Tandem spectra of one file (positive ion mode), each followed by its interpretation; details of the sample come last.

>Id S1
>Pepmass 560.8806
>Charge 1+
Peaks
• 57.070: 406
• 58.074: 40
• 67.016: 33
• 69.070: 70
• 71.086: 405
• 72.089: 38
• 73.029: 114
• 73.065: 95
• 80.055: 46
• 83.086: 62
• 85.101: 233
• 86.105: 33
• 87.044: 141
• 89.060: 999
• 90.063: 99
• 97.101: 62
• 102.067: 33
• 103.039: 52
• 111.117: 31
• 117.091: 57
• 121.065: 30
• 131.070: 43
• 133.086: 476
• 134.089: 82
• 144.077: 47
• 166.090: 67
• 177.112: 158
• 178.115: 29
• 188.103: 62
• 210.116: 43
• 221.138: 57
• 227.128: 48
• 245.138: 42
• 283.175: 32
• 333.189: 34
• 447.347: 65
By mass alone: 103.039 C4H7O3+, 97.101 C7H13+, 89.060 C4H9O2+, 87.044 C4H7O2+, 85.101 C6H13+, 83.086 C6H11+, 73.029 C3H5O2+, 71.086 C5H11+, 69.070 C5H9+, 57.070 C4H9+. Retention 4.5 min.

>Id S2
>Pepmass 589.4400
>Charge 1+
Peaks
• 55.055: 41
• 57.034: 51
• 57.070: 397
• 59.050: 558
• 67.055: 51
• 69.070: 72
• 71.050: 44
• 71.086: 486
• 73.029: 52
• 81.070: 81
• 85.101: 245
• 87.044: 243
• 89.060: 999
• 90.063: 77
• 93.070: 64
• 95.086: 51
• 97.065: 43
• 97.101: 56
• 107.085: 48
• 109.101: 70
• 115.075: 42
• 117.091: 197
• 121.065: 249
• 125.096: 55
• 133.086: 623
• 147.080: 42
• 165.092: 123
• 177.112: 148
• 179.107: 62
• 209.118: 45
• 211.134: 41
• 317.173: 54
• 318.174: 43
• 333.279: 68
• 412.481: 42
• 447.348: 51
By mass alone: 109.101 C8H13+, 97.101 C7H13+, 95.086 C7H11+, 93.070 C7H9+, 89.060 C4H9O2+, 87.044 C4H7O2+, 85.101 C6H13+, 81.070 C6H9+, 73.029 C3H5O2+, 71.086 C5H11+, 69.070 C5H9+, 67.055 C5H7+, 59.050 C3H7O+, 57.070 C4H9+, 57.034 C3H5O+. Ranked ion formulas (unconfirmed): C31H61N2O8+ (score 0.11, explains 94%). Retention 5.1 min.

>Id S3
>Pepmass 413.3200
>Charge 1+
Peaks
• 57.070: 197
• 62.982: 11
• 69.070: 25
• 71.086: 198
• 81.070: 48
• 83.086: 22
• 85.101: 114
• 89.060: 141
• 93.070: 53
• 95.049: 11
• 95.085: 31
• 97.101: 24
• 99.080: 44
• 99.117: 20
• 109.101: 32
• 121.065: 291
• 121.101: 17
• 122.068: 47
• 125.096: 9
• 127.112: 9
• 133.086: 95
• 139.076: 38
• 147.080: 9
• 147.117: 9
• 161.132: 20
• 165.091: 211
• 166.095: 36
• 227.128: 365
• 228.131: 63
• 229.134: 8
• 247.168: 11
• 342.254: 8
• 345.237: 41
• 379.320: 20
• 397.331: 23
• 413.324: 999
Tentative composition C22H46NaO5+. This ion alone may not settle the call. Retention 5.1 min.
Peak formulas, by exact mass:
- 57.070: C4H9+
- 69.070: C5H9+
- 71.086: C5H11+
- 81.070: C6H9+
- 83.086: C6H11+
- 85.101: C6H13+
- 93.070: C7H9+
- 95.085: C7H11+
- 97.101: C7H13+
- 99.080: C6H11O+
- 99.117: C7H15+
- 109.101: C8H13+
- 121.065: C8H9O+
- 121.101: C9H13+
- 139.076: C8H11O2+
- 161.132: C12H17+
- 413.324: C22H46NaO5+ precursor

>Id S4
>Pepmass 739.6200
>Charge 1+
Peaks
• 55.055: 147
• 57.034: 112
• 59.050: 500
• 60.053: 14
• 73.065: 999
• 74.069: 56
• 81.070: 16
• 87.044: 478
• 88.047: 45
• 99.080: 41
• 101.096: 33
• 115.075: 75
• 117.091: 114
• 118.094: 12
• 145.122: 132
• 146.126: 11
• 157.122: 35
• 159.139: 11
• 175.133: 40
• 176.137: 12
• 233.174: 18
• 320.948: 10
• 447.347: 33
By mass alone: 87.044 C4H7O2+, 59.050 C3H7O+, 57.034 C3H5O+, 55.055 C4H7+. Ranked ion formulas (unconfirmed): C48H83O5+ (score 0.23, explains 87%). Retention 5.8 min.

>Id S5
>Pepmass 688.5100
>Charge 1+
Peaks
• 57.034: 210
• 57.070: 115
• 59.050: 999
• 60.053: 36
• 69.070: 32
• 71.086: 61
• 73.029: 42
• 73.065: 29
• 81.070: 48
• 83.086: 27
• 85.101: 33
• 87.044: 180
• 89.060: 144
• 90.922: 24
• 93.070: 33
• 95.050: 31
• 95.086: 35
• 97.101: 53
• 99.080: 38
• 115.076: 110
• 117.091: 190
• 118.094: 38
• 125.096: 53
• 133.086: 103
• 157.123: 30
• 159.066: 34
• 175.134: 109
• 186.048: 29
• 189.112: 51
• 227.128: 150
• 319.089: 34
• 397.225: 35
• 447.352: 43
By mass alone: 97.101 C7H13+, 89.060 C4H9O2+, 87.044 C4H7O2+, 71.086 C5H11+, 59.050 C3H7O+, 57.070 C4H9+, 57.034 C3H5O+. Retention 5.6 min.

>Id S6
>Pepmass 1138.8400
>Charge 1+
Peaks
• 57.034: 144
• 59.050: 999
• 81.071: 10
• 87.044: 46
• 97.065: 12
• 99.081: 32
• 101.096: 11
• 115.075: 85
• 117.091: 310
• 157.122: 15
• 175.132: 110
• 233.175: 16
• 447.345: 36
Tentatively CC(O)COC(C)COC(C)COC(C)COC(C)COC(C)COC(C)COC(C)COC(C)COC(C)COC(C)COC(C)COC(C)COC(C)COC(C)COC(C)COC(C)COC(C)COC(C)CO (C57H116O20, [M+NH4]+). Retention 5.1 min.
Peak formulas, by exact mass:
- 57.034: C3H5O+
- 59.050: C3H7O+
- 87.044: C4H7O2+
- 115.075: C6H11O2+
- 117.091: C6H13O2+
- 175.132: C9H19O3+
Candidates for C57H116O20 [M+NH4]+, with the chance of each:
- CC(O)COC(C)COC(C)COC(C)COC(C)COC(C)COC(C)COC(C)COC(C)COC(C)COC(C)COC(C)COC(C)COC(C)COC(C)COC(C)COC(C)COC(C)COC(C)CO: 56%
- none of these: 44%

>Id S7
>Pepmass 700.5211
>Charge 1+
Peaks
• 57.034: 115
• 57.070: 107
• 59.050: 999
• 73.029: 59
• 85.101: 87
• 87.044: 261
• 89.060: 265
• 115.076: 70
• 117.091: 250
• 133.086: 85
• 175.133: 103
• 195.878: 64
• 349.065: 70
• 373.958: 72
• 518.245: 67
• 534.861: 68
By mass alone: 89.060 C4H9O2+, 87.044 C4H7O2+, 85.101 C6H13+, 73.029 C3H5O2+, 59.050 C3H7O+, 57.070 C4H9+, 57.034 C3H5O+. Ranked ion formulas (unconfirmed): C35H74NO12+ (score 0.13, explains 82%). Retention 6.2 min.

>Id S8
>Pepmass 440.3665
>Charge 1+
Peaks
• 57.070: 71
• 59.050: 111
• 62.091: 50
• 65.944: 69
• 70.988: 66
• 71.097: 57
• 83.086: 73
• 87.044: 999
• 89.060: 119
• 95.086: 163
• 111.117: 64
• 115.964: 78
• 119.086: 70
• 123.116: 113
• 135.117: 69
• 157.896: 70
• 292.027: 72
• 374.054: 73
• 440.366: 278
By mass alone: 135.117 C10H15+, 123.116 C9H15+, 119.086 C9H11+, 111.117 C8H15+, 95.086 C7H11+, 89.060 C4H9O2+, 87.044 C4H7O2+, 83.086 C6H11+, 59.050 C3H7O+, 57.070 C4H9+. Retention 5.9 min.

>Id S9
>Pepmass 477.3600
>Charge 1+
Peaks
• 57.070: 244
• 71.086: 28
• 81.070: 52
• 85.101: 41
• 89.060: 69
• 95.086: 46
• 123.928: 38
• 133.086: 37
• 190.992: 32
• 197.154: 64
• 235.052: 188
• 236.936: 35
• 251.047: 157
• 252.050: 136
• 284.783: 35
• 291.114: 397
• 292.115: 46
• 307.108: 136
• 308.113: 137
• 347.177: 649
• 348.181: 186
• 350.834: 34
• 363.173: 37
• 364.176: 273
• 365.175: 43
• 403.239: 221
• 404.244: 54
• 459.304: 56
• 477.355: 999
By mass alone: 95.086 C7H11+, 89.060 C4H9O2+, 85.101 C6H13+, 81.070 C6H9+, 57.070 C4H9+. Retention 5.7 min.

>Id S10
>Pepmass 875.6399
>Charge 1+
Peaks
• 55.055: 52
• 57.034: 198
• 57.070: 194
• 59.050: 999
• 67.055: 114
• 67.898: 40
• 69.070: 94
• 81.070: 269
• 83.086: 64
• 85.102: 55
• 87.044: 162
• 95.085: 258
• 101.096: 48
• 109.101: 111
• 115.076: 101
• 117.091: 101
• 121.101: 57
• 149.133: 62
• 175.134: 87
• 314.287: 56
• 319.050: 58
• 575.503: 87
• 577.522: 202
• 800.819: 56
By mass alone: 149.133 C11H17+, 121.101 C9H13+, 109.101 C8H13+, 95.085 C7H11+, 87.044 C4H7O2+, 85.102 C6H13+, 83.086 C6H11+, 81.070 C6H9+, 69.070 C5H9+, 67.055 C5H7+, 59.050 C3H7O+, 57.070 C4H9+, 57.034 C3H5O+, 55.055 C4H7+. Retention 5.9 min.

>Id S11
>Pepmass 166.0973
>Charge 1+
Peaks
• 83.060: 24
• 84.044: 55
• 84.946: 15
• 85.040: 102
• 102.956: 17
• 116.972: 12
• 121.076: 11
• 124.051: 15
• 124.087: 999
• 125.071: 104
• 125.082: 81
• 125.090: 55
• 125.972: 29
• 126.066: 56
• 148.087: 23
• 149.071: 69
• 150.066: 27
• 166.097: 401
Ion formula C8H12N3O+; adduct and structure open. A better scan would help confirm this. Retention 6.3 min.
Peak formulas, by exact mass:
- 84.044: C4H6NO+ (C4H6N2 lost)
- 85.040: C3H5N2O+ (C5H7N lost)
- 124.087: C6H10N3+ (C2H2O lost)
- 125.071: C6H9N2O+ (C2H3N lost)
- 126.066: C5H8N3O+ (C3H4 lost)
- 149.071: C8H9N2O+ (NH3 lost)
- 166.097: C8H12N3O+ precursor

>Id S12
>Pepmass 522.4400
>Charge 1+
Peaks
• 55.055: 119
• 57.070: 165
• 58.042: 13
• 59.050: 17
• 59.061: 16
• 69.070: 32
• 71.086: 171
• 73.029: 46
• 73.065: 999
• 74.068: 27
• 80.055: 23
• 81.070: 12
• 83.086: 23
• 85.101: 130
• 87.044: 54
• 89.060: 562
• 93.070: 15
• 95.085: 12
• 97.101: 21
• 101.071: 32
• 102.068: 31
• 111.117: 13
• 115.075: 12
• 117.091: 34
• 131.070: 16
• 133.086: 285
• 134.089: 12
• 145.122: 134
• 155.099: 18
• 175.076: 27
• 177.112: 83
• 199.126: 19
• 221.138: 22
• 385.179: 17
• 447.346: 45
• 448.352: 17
By mass alone: 89.060 C4H9O2+, 87.044 C4H7O2+, 85.101 C6H13+, 71.086 C5H11+, 57.070 C4H9+, 55.055 C4H7+. Ranked ion formulas (unconfirmed): C28H60NO7+ (score 0.10, explains 89%). Retention 4.9 min.

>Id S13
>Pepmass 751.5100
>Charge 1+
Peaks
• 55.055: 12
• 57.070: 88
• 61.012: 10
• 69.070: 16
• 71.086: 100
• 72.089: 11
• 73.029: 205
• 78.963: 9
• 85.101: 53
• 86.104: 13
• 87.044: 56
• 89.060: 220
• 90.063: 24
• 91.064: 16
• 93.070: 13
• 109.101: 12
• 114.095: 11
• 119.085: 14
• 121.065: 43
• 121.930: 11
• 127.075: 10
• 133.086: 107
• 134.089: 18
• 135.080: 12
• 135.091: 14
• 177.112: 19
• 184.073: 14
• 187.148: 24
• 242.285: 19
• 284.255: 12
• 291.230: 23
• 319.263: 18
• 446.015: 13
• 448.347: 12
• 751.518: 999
By mass alone: 119.085 C9H11+, 109.101 C8H13+, 93.070 C7H9+, 89.060 C4H9O2+, 87.044 C4H7O2+, 85.101 C6H13+, 73.029 C3H5O2+, 71.086 C5H11+, 69.070 C5H9+, 57.070 C4H9+, 55.055 C4H7+. Retention 4.7 min.

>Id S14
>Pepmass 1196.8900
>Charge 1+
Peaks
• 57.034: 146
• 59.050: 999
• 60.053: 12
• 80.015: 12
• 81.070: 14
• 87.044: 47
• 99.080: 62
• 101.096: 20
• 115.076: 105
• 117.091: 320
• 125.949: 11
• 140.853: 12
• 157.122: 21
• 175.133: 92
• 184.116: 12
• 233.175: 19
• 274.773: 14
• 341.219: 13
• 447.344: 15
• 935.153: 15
Tentatively CC(O)COC(C)COC(C)COC(C)COC(C)COC(C)COC(C)COC(C)COC(C)COC(C)COC(C)COC(C)COC(C)COC(C)COC(C)COC(C)COC(C)COC(C)COC(C)COC(C)CO (C60H122O21, [M+NH4]+). Likely class: Organooxygen compounds. Retention 5.2 min.
Peak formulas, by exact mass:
- 57.034: C3H5O+
- 59.050: C3H7O+
- 87.044: C4H7O2+
- 99.080: C6H11O+
- 115.076: C6H11O2+
- 117.091: C6H13O2+
- 175.133: C9H19O3+
Candidates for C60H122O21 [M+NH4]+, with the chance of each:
- CC(O)COC(C)COC(C)COC(C)COC(C)COC(C)COC(C)COC(C)COC(C)COC(C)COC(C)COC(C)COC(C)COC(C)COC(C)COC(C)COC(C)COC(C)COC(C)COC(C)CO: 53%
- none of these: 47%

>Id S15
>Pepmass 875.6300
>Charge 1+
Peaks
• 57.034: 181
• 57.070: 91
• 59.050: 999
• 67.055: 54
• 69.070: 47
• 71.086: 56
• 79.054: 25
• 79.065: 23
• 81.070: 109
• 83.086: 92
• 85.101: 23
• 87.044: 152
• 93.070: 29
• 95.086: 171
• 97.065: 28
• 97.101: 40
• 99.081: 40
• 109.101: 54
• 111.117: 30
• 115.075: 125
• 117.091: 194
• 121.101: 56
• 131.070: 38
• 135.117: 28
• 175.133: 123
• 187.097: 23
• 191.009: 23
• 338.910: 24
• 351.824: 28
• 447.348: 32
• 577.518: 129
By mass alone: 121.101 C9H13+, 109.101 C8H13+, 95.086 C7H11+, 87.044 C4H7O2+, 83.086 C6H11+, 81.070 C6H9+, 71.086 C5H11+, 67.055 C5H7+, 59.050 C3H7O+, 57.070 C4H9+, 57.034 C3H5O+. Retention 6.2 min.

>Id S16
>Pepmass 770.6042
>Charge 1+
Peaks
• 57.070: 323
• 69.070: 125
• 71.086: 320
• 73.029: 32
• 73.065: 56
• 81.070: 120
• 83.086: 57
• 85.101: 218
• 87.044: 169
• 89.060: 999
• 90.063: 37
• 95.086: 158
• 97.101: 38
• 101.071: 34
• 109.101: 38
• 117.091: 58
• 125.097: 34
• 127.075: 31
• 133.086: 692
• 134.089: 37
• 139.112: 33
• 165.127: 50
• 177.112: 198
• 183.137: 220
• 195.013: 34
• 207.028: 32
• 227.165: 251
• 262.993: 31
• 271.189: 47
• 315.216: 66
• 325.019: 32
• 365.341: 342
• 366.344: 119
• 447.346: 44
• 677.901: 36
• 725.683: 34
Tentative composition C40H84NO12+. A better scan would help confirm this. Retention 5.4 min.
Peak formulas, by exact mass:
- 57.070: C4H9+
- 69.070: C5H9+
- 71.086: C5H11+
- 73.065: C4H9O+
- 81.070: C6H9+
- 83.086: C6H11+
- 85.101: C6H13+
- 87.044: C4H7O2+
- 89.060: C4H9O2+
- 95.086: C7H11+
- 117.091: C6H13O2+
- 133.086: C6H13O3+
- 165.127: C11H17O+
- 177.112: C8H17O4+
- 183.137: C11H19O2+
- 227.165: C13H23O3+
- 271.189: C15H27O4+
- 315.216: C17H31O5+
- 365.341: C24H45O2+

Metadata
Sample origin: Homo sapiens
Instrument: Q Exactive
This injection: extract: ethanol-water (9:1); material: oral cavity swab; time: day 1; method: C18 reverse phase, positive ESI, Q Exactive
